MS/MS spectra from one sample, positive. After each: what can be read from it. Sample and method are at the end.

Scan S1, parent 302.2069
++++ >70%: [86.0966 [C5H12N+]]
++ 10-30%: [189.1235 [C8H17N2O3+],171.1129 [C8H15N2O2+],143.1180 [C7H15N2O+]]
+ <10%: [132.1019 [C6H14NO2+]]
Interpretation: Ion C14H28N3O4+, likely [M+H]+ of C14H27N3O4; structure open. Class: Carboxylic acids and derivatives. Confidence 0.90. RT 130 s.
Ranked candidates for C14H27N3O4 [M+H]+: CC(C)CC(N)C(=O)NCC(=O)NC(CC(C)C)C(=O)O: 0.40 | Ile-Gly-Leu, CCC(C)C(N)C(=O)NCC(=O)NC(CC(C)C)C(=O)O: 0.05 | Ile-Gly-Ile, CCC(C)C(N)C(=O)NCC(=O)NC(C(=O)O)C(C)CC: 0.05 | Leu-Gly-Ile, CCC(C)C(NC(=O)CNC(=O)C(N)CC(C)C)C(=O)O: 0.04 | not listed: 0.46

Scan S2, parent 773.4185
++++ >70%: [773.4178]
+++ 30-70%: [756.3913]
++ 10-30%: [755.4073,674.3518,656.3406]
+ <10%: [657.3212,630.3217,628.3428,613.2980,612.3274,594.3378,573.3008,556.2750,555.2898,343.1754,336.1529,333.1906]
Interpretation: Precursor loses NH3 to 756.3913, H2O to 755.4073. RT 132 s.

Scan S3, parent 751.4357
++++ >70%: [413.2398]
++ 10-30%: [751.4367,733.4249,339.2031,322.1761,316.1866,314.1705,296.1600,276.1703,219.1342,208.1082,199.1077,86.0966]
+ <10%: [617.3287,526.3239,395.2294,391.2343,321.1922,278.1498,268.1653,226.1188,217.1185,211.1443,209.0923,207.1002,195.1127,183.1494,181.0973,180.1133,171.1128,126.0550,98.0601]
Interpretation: Precursor loses H2O to 733.4249. Small ions: 86.0966 C5H12N+. RT 131 s.

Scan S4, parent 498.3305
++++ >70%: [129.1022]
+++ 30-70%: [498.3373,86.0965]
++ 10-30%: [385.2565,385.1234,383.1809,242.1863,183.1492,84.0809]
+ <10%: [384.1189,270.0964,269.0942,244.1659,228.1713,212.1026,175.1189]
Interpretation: Small ions: 86.0965 C5H12N+, 84.0809 C5H10N+. RT 133 s.

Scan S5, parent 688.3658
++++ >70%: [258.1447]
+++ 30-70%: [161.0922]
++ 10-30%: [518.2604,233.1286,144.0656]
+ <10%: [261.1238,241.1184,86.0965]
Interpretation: Small ions: 161.0922 C6H13N2O3+, 144.0656 C6H10NO3+. RT 130 s.

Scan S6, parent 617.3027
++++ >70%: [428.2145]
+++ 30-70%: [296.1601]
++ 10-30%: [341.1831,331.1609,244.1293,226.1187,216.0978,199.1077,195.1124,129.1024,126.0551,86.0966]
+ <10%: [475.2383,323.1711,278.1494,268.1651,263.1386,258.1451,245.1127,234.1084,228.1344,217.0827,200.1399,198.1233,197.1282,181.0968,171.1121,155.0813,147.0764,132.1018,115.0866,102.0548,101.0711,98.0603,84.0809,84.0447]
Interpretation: Small ions: 147.0764 C5H11N2O3+, 129.1024 C6H13N2O+, 115.0866 C5H11N2O+, 102.0548 C4H8NO2+, 101.0711 C4H9N2O+, 98.0603 C5H8NO+, 86.0966 C5H12N+, 84.0447 C4H6NO+. RT 130 s.

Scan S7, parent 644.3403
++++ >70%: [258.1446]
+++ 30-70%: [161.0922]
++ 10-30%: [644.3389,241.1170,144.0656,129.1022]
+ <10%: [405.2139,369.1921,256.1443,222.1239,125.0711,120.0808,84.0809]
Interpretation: Small ions: 161.0922 C6H13N2O3+, 144.0656 C6H10NO3+, 120.0808 C8H10N+, 84.0809 C5H10N+. RT 133 s.

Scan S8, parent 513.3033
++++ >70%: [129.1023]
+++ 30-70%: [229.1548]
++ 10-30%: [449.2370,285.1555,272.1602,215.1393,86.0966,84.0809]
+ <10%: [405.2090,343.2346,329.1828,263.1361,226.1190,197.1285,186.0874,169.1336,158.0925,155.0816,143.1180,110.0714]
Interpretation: Small ions: 86.0966 C5H12N+, 84.0809 C5H10N+. RT 128 s.

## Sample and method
Species: Bacillus subtilis
Instrument: Q-Exactive
Genotype: surfactin (srf) knockout
Project: SystemWide MS course MZmine-GNPS tutorial Test Data
